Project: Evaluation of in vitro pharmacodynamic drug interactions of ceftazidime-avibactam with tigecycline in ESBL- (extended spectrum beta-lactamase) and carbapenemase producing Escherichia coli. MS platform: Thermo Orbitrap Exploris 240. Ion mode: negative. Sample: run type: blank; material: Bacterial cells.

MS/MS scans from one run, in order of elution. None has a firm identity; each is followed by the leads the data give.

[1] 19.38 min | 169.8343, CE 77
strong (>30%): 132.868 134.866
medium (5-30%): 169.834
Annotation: Likely inorganic or metal-containing ion. This scan alone may not settle the call. (p = 0.76)

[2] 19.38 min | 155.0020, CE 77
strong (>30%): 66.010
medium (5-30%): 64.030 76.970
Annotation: Tentative composition C3H7O5S-. This scan alone may not settle the call. Some main peaks are unassigned, so the spectrum may be mixed.

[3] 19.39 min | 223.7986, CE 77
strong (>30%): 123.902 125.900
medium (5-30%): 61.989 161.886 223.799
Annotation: Likely inorganic or metal-containing ion. (p = 0.80)

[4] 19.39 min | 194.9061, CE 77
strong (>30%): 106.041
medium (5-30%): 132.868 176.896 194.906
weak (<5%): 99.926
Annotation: Likely inorganic or metal-containing ion. (p = 0.80) The spectrum may be mixed.

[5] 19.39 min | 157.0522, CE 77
strong (>30%): 59.014 65.015 [C3HN2- (loss of C5H4N2)] 66.010 130.041 [C7H4N3- (loss of HCN)] 157.052 [precursor]
medium (5-30%): 91.031 [C5H3N2- (loss of C3H2N2)] 112.923 115.030
Annotation: Ion C8H5N4-, likely [M-H]- of C8H6N4; structure open. (p = 0.90) The spectrum may be mixed.
Chance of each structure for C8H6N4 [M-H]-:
- [3-(cyanoamino)phenyl]cyanamide, N#CNc1cccc(NC#N)c1: 0.06
- [2-(cyanoamino)phenyl]cyanamide, N#CNc1ccccc1NC#N: 0.06
- quinoxaline-2,3-diimine, N=C1N=c2ccccc2=NC1=N: 0.05
- [4-(cyanoamino)phenyl]cyanamide, N#CNc1ccc(NC#N)cc1: 0.04
- other: 0.79

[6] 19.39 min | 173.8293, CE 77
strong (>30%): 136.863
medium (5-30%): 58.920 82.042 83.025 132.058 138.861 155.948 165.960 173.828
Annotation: Likely inorganic or metal-containing ion. (p = 0.80)

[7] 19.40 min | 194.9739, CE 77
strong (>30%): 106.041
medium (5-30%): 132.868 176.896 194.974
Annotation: Likely inorganic or metal-containing ion. This scan alone may not settle the call. (p = 0.78)

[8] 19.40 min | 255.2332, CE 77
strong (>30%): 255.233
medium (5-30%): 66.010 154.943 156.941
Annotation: Tentative composition C16H31O2-.

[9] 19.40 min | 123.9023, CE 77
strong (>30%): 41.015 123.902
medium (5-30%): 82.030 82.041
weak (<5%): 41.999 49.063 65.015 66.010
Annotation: No confident match or formula.

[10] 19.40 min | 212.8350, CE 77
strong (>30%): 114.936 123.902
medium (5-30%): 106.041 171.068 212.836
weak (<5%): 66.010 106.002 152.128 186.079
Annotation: Likely inorganic or metal-containing ion. (p = 0.80)

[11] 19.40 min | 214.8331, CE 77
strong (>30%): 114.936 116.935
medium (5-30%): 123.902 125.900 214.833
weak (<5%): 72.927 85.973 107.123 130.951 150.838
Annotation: Likely inorganic or metal-containing ion. (p = 0.80)

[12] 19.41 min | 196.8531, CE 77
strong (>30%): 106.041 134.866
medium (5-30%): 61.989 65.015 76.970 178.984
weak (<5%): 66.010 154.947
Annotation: Likely inorganic or metal-containing ion. (p = 0.80) The spectrum may be mixed.

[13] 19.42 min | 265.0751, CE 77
strong (>30%): 59.014 [C2H3O2-]
medium (5-30%): 79.958 96.960 [HO4S-] 167.145
weak (<5%): 80.937
Annotation: Ion formula C10H17O6S-; adduct and structure open. This scan alone may not settle the call. (p = 0.93)

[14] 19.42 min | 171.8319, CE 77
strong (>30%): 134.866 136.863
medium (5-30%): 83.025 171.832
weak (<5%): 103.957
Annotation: Likely inorganic or metal-containing ion. This scan alone may not settle the call. (p = 0.78)

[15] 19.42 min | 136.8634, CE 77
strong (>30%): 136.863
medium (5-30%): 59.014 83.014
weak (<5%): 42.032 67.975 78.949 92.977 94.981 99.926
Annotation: Likely inorganic or metal-containing ion. This scan alone may not settle the call. (p = 0.78)

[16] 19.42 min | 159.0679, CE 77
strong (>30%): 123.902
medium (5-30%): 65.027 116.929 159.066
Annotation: Tentative composition C8H7N4-. This scan alone may not settle the call. Some main peaks are unassigned, so the spectrum may be mixed. The spectrum may be mixed.

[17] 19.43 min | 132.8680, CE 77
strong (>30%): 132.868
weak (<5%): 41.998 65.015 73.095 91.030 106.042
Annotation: Unassigned.

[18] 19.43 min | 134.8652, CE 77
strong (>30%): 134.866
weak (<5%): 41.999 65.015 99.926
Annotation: Likely inorganic or metal-containing ion. This scan alone may not settle the call. (p = 0.78) The spectrum may be mixed.

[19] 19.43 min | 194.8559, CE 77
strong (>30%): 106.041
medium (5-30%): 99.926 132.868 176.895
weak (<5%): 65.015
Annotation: Likely inorganic or metal-containing ion. This scan alone may not settle the call. (p = 0.78) The spectrum may be mixed.

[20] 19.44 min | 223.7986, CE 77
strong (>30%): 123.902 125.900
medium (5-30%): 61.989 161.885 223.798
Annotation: Likely inorganic or metal-containing ion. (p = 0.80)

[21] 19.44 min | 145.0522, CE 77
strong (>30%): 118.041 [C6H4N3- (loss of HCN)] 145.052 [precursor]
medium (5-30%): 65.015 [C3HN2- (loss of C4H4N2)] 66.896 90.096 91.066
Annotation: Tentative composition C7H5N4-. (p = 0.51)

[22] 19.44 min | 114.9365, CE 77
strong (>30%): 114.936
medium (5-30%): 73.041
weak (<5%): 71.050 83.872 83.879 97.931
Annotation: Unknown.

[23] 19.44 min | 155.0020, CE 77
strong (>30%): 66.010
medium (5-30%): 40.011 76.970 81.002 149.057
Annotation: Tentative composition C3H7O5S-. This scan alone may not settle the call.

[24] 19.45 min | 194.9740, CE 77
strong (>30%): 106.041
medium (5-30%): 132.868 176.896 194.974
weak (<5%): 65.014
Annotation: Likely inorganic or metal-containing ion. This scan alone may not settle the call. (p = 0.78)

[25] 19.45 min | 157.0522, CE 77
strong (>30%): 59.014 65.015 [C3HN2- (loss of C5H4N2)] 66.010 112.923 130.041 [C7H4N3- (loss of HCN)] 157.053 [precursor]
medium (5-30%): 53.969 64.058 89.015
Annotation: Tentative composition C8H5N4-. (p = 0.67) The spectrum may be mixed.
Chance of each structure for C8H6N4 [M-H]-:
- 1H-benzimidazol-2-ylcyanamide, N#CNc1nc2ccccc2[nH]1: 0.12
- anilino(cyano)cyanamide, N#CN(C#N)Nc1ccccc1: 0.06
- 5,6-dimethylpyrazine-2,3-dicarbonitrile, Cc1nc(C#N)c(C#N)nc1C: 0.03
- other: 0.79

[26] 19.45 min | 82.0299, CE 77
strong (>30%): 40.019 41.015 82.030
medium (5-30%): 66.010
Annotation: Tentative composition C4H4NO-. This scan alone may not settle the call. The spectrum may be mixed.

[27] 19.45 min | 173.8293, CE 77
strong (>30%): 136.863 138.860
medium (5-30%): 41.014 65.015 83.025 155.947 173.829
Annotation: Likely inorganic or metal-containing ion. (p = 0.80)

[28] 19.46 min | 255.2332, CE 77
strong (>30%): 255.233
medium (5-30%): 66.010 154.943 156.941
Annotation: Tentative composition C16H31O2-.

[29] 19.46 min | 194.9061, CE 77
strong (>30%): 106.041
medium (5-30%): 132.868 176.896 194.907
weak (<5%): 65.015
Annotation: Likely inorganic or metal-containing ion. (p = 0.80) The spectrum may be mixed.

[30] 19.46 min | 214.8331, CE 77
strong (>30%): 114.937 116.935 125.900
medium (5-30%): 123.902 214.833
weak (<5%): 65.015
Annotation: Likely inorganic or metal-containing ion. (p = 0.80)
